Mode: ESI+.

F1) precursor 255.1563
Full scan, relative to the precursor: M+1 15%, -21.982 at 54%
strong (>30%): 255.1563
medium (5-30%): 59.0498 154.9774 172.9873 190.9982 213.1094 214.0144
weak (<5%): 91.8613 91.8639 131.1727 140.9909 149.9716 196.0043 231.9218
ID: Ion formula C12H24NaO4+; adduct and structure open. Another ion of the same compound would help confirm this. Retention 5.8 min. Energy setting: 35.

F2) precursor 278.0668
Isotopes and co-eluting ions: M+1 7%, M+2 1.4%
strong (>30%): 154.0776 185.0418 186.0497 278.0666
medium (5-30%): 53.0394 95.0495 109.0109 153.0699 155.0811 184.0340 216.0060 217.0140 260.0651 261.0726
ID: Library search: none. Ranked ion formulas (unconfirmed): C14H16NOS2+ 0.09. Small ions: 95.0495 C6H7O+. Retention 5.8 min. Energy setting: 35.

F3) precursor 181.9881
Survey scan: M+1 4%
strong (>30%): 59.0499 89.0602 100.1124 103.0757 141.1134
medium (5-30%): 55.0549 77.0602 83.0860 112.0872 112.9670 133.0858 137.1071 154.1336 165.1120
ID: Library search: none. No confident formula. Retention 5.8 min. Energy setting: 35.

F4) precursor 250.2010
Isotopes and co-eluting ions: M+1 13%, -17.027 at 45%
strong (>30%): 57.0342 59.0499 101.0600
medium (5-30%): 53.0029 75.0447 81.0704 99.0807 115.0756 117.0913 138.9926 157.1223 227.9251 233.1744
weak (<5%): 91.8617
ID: Ion C12H28NO4+, likely [M+NH4]+ of C12H24O4; structure open. Retention 5.8 min. Energy setting: 35.
Fragment ions: 53.0029 C3HO+ | 57.0342 C3H5O+ | 59.0499 C3H7O+ | 75.0447 C3H7O2+ | 81.0704 C6H9+ | 99.0807 C6H11O+ | 101.0600 C5H9O2+ | 115.0756 C6H11O2+ | 117.0913 C6H13O2+ | 157.1223 C9H17O2+ (C3H11NO2 lost) | 233.1744 C12H25O4+ (NH3 lost)

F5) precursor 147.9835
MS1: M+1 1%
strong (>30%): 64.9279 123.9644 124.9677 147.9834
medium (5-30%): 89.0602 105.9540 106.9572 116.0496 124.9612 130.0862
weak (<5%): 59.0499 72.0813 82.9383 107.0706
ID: Reads as inorganic or metal-containing ion. Retention 5.8 min. Energy setting: 35.

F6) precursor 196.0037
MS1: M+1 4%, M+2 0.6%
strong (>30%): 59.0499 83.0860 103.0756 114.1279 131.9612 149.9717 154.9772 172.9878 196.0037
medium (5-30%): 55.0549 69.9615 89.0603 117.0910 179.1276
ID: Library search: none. No confident formula. Retention 5.8 min. Energy setting: 35.

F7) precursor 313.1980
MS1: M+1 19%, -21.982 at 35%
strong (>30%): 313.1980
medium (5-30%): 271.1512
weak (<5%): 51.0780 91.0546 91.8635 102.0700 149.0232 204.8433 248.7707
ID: Ion C15H30NaO5+, likely [M+Na]+ of C15H30O5; structure open. Retention 5.8 min. Energy setting: 35.
Structure candidates for C15H30O5 [M+Na]+, most likely first: 0.16 C=CCOCC(C)OCC(C)OCC(C)OCC(C)O | 0.04 C=CCOCCOCCOCCOCCOCCCC | 0.80 not listed
Fragment ions: 91.0546 C7H7+ | 271.1512 C12H24NaO5+ (C3H6 lost) | 313.1980 C15H30NaO5+ precursor

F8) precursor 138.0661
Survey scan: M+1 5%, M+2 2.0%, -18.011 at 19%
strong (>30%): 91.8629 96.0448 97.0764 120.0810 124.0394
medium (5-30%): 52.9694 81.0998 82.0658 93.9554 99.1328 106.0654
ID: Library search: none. No confident formula. Small ions: 96.0448 C5H6NO+. Retention 5.8 min. Energy setting: 35.

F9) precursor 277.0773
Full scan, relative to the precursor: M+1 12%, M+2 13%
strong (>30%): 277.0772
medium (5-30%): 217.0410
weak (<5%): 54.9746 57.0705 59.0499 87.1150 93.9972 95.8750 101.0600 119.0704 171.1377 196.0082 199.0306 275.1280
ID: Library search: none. No confident formula. Neutral losses: C6H6 to 199.0306. Retention 5.9 min. Energy setting: 35.

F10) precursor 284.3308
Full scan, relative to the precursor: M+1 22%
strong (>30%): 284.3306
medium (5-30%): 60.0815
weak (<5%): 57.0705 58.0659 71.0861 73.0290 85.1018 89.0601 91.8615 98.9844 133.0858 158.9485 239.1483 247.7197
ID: Tentatively cetrimonium, CCCCCCCCCCCCCCCC[N+](C)(C)C or a related isomer (C19H42N, [M]+). This scan alone may not settle the call. Retention 5.9 min. Energy setting: 35.
Structure candidates for C19H42N [M]+, most likely first: 0.52 cetrimonium, CCCCCCCCCCCCCCCC[N+](C)(C)C | 0.48 not listed
Fragment ions: 57.0705 C4H9+ | 58.0659 C3H8N+ | 60.0815 C3H10N+ | 71.0861 C5H11+ | 85.1018 C6H13+ | 284.3306 C19H42N+ precursor

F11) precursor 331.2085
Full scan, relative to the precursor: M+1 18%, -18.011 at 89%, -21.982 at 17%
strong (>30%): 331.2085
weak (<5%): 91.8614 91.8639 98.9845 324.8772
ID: Tentative composition C15H32NaO6+. Another ion of the same compound would help confirm this. Retention 5.9 min. Energy setting: 35.

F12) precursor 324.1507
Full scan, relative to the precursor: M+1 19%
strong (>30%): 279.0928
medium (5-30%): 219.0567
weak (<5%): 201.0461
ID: Tentative composition C20H23NOP+. Retention 5.9 min. Energy setting: 35.

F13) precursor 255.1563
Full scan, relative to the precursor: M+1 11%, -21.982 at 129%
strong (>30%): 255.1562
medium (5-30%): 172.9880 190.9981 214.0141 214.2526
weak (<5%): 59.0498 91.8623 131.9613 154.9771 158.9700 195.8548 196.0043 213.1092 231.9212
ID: Ion formula C12H24NaO4+; adduct and structure open. Another ion of the same compound would help confirm this. Retention 5.9 min. Energy setting: 35.

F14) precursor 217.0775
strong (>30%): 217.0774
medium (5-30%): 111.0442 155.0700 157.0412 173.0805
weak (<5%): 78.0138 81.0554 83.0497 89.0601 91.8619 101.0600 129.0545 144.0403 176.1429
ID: Tentative composition C13H14OP+. This spectrum alone may not be enough to confirm it. The spectrum may be mixed. Retention 5.9 min. Energy setting: 35.

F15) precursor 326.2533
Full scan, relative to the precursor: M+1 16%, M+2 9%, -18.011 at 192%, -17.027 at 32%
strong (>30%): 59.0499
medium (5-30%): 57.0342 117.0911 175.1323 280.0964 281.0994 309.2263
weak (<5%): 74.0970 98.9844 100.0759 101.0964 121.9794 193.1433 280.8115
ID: Likely PPG (5), CC(O)COC(C)COC(C)COC(C)COC(C)CO or a close isomer (C15H32O6, [M+NH4]+). Class: Organooxygen compounds. Retention 6.0 min. Energy setting: 35.
Structure candidates for C15H32O6 [M+NH4]+, most likely first: 0.34 PPG (5), CC(O)COC(C)COC(C)COC(C)COC(C)CO | 0.09 OCCCOCCCOCCCOCCCOCCCO | 0.03 CC(O)COCC(C)OC(C)COCC(C)OC(C)CO | 0.54 not listed
Fragment ions: 57.0342 C3H5O+ | 59.0499 C3H7O+ | 117.0911 C6H13O2+ | 175.1323 C9H19O3+

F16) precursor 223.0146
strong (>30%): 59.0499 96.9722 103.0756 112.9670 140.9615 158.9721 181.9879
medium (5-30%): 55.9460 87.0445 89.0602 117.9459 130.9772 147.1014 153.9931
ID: Reads as inorganic or metal-containing ion. The spectrum may be mixed. Retention 6.0 min. Energy setting: 35.

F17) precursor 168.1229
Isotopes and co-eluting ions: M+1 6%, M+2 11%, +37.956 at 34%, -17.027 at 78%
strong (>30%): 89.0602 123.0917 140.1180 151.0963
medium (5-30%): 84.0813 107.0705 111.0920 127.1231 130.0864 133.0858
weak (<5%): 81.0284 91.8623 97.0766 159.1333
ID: [M+NH4]+ of C6H14O4, probably Triethylene glycol, OCCOCCOCCO. Class: Organooxygen compounds. Retention 6.0 min. Energy setting: 35.
Structure candidates for C6H14O4 [M+NH4]+, most likely first: 0.71 Triethylene glycol, OCCOCCOCCO | 0.29 not listed
Fragment ions: 89.0602 C4H9O2+ (C2H9NO2 lost) | 107.0705 C4H11O3+ (C2H7NO lost) | 133.0858 C6H13O3+ (H2O + NH3 lost) | 151.0963 C6H15O4+ (NH3 lost)

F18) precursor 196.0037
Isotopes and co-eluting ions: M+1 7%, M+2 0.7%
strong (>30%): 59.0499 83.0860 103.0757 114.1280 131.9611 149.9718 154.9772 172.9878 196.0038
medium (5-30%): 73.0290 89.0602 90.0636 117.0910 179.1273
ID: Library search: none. No confident formula. Retention 6.0 min. Energy setting: 35.

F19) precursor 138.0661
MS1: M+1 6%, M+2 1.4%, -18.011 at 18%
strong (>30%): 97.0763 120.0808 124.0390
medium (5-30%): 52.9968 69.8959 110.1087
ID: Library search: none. No confident formula. Retention 6.0 min. Energy setting: 35.

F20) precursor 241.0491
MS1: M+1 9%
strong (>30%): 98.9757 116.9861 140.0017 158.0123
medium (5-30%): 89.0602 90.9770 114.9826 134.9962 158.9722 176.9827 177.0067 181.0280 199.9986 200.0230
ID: Probably not a sample metabolite as such: calcium adduct ion, CaC8H13N2O4+. This scan alone may not settle the call. Retention 6.0 min. Energy setting: 35.

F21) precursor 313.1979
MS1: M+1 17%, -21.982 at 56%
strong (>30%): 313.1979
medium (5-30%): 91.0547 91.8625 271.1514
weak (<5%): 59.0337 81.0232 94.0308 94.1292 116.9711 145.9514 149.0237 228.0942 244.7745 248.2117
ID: Ion formula C15H30NaO5+; adduct and structure open. Another ion of the same compound would help confirm this. Retention 6.0 min. Energy setting: 35.

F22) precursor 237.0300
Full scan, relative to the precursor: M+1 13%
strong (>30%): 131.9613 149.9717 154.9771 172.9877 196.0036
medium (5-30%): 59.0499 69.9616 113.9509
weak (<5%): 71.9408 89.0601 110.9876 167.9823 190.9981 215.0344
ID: Reads as inorganic or metal-containing ion. Retention 6.1 min. Energy setting: 35.

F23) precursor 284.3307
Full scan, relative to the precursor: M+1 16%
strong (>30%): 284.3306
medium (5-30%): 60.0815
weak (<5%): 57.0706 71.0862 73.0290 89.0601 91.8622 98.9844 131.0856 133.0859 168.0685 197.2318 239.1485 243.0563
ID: Tentative composition C19H42N+. Class: Organonitrogen compounds. This scan alone may not settle the call. Retention 6.1 min. Energy setting: 35.
Structure candidates for C19H42N [M]+, most likely first: 0.35 cetrimonium, CCCCCCCCCCCCCCCC[N+](C)(C)C | 0.65 not listed
Fragment ions: 57.0706 C4H9+ | 60.0815 C3H10N+ | 71.0862 C5H11+ | 284.3306 C19H42N+ precursor

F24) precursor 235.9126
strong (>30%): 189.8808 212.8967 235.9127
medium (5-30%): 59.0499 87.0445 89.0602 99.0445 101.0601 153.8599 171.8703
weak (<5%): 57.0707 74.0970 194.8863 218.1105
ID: Reads as inorganic or metal-containing ion. The spectrum may be mixed. Retention 6.1 min. Energy setting: 35.

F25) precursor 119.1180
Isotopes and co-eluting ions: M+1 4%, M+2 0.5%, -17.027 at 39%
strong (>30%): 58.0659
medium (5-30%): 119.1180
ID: Tentative composition C5H15N2O+. This scan alone may not settle the call. Retention 6.1 min. Energy setting: 35.
Fragment ions: 58.0659 C3H8N+ (C2H7NO lost) | 119.1180 C5H15N2O+ precursor

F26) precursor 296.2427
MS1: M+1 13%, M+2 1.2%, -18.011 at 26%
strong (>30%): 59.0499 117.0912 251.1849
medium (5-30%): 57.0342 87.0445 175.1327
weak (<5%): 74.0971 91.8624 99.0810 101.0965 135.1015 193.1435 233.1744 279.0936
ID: Tentative composition C14H34NO5+. Retention 6.1 min. Energy setting: 35.
Structure candidates for C14H30O5 [M+NH4]+, most likely first: 0.27 CCOCC(C)OCC(C)OCC(C)OCC(C)O | 0.08 2-[2-[2-(2-ethoxypropoxy)propoxy]propoxy]propan-1-ol, CCOC(C)COC(C)COC(C)COC(C)CO | 0.03 CCOCCCOCCCOCCCOCCCO (in silico) | 0.62 not listed
Fragment ions: 57.0342 C3H5O+ | 59.0499 C3H7O+ | 87.0445 C4H7O2+ | 117.0912 C6H13O2+ | 251.1849 C12H27O5+ (C2H7N lost)

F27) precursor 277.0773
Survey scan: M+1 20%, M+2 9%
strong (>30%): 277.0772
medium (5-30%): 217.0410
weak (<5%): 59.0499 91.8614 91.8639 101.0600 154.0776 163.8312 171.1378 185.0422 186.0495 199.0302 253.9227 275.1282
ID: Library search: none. Ranked ion formulas (unconfirmed): C14H11F2N2O2+ 0.16. Neutral losses: C6H6 to 199.0302. Retention 6.1 min. Energy setting: 35.

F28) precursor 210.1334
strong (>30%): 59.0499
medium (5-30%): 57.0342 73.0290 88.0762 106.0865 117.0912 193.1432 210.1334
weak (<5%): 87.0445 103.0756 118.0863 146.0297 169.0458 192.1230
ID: Tentatively bis-tris, OCCN(CCO)C(CO)(CO)CO or a related isomer (C8H19NO5, [M+H]+). The spectrum may be mixed. Retention 6.1 min. Energy setting: 35.
Structure candidates for C8H19NO5 [M+H]+, most likely first: 0.48 bis-tris, OCCN(CCO)C(CO)(CO)CO | 0.52 not listed
Fragment ions: 57.0342 C3H5O+ | 59.0499 C3H7O+ | 73.0290 C3H5O2+ | 88.0762 C4H10NO+ | 106.0865 C4H12NO2+ | 117.0912 C6H13O2+ (C2H7NO3 lost) | 118.0863 C5H12NO2+ (C3H8O3 lost) | 210.1334 C8H20NO5+ precursor

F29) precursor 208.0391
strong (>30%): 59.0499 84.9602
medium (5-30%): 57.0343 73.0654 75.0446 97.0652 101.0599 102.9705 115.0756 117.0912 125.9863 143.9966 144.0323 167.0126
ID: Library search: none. No confident formula. Small ions: 115.0756 C6H11O2+, 101.0599 C5H9O2+, 97.0652 C6H9O+, 75.0446 C3H7O2+. The spectrum may be mixed. Retention 6.1 min. Energy setting: 35.

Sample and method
Instrument: Thermo Q Exactive Orbitrap
Run type: blank
Title: Metabolomic analysis of Axon Regeneration in Xenopus laevis Retina
Repository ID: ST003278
